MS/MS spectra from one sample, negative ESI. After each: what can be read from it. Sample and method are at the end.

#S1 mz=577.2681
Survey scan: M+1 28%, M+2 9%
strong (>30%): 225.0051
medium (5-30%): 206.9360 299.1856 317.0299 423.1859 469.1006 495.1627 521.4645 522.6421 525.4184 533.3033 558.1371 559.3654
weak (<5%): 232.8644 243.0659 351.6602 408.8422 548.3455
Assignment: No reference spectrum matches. Formula candidates: C27H45O11S- (score 0.20, explains 36%). Observed at 92.7 min. Energy setting: 35.

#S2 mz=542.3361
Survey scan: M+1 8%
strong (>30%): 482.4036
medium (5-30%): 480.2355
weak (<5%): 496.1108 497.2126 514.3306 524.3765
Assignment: Tentative composition C25H51NO9P-. The selected precursor is its M+2 isotope peak. Observed at 92.8 min. Energy setting: 35.

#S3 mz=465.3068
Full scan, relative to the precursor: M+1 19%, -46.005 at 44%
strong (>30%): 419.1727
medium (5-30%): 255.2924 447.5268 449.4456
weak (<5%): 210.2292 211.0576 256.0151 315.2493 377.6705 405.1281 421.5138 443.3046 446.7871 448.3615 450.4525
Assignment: Tentative composition C23H45O9-. This ion alone may not settle the call. Much of the strong signal is not assigned to this ion. Observed at 93.9 min. Energy setting: 35.

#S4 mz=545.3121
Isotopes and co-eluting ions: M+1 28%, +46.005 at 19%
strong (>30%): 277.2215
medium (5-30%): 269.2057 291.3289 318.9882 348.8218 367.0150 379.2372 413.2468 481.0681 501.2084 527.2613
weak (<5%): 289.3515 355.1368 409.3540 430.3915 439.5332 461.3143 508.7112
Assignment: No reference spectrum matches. Formula candidates: C26H50N4O2PS2- (score 0.14, explains 40%). Observed at 94.6 min. Energy setting: 35.

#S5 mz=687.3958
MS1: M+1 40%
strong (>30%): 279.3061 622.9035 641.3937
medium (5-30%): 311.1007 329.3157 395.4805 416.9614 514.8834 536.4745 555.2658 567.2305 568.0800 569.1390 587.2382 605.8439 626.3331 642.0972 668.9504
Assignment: Tentative composition C35H59O13-. Much of the strong signal is not assigned to this ion. Observed at 96.2 min. Energy setting: 35.

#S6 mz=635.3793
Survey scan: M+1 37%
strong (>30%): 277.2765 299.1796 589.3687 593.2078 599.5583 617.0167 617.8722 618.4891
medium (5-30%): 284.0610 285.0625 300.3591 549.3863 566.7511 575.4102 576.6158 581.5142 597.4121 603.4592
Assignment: Tentative composition C35H55O10-. Much of the strong signal is not assigned to this ion. Observed at 99.1 min. Energy setting: 35.

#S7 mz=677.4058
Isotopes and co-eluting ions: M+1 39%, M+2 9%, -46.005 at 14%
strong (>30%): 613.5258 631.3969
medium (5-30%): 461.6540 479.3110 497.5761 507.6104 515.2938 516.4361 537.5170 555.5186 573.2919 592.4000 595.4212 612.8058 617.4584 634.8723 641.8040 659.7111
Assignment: Tentative composition C41H57O8-. Much of the strong signal is not assigned to this ion. Observed at 99.3 min. Energy setting: 35.

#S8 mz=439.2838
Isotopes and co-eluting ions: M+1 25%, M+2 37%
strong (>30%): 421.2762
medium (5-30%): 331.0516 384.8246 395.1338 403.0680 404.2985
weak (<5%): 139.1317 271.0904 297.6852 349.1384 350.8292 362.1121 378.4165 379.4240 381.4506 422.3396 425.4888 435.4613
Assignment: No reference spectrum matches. Formula candidates: C28H39O4- (score 0.45, explains 21%). Observed at 101.6 min. Energy setting: 35.

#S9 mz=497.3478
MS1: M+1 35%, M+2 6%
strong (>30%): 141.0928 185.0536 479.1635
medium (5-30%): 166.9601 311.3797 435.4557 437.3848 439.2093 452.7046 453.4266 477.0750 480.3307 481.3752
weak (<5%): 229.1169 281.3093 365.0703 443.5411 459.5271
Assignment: Tentative composition C28H49O7-. Much of the strong signal is not assigned to this ion. Observed at 102.8 min. Energy setting: 35.

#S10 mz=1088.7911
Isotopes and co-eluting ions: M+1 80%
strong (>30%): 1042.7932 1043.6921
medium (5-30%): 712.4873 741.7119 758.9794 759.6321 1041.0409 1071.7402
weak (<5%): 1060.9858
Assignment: Tentative composition C63H111NO11P-. Much of the strong signal is not assigned to this ion. Observed at 105.0 min. Energy setting: 35.

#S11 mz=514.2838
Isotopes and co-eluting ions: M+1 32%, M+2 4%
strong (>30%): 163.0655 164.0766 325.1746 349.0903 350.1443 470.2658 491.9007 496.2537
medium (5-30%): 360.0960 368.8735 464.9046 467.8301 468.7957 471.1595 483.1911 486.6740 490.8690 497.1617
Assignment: Tentative composition C26H44NO7S-. Much of the strong signal is not assigned to this ion. Observed at 105.2 min. Energy setting: 35.

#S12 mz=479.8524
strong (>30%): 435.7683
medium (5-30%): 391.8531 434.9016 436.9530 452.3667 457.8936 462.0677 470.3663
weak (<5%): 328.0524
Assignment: Likely inorganic or metal-containing ion. Confidence 0.65. The spectrum may be mixed. Observed at 105.9 min. Energy setting: 35.

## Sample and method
Listed for the study as a whole: Petroselinum crispum, blank sample
MS platform: LTQ-FT (Thermo Fisher Scientific)
This injection: organism: Petroselinum crispum; tissue: shoot; treatment: cultivation shelf grown; cultivar: Paramount
Project: LC-MS analysis of parsley
Repository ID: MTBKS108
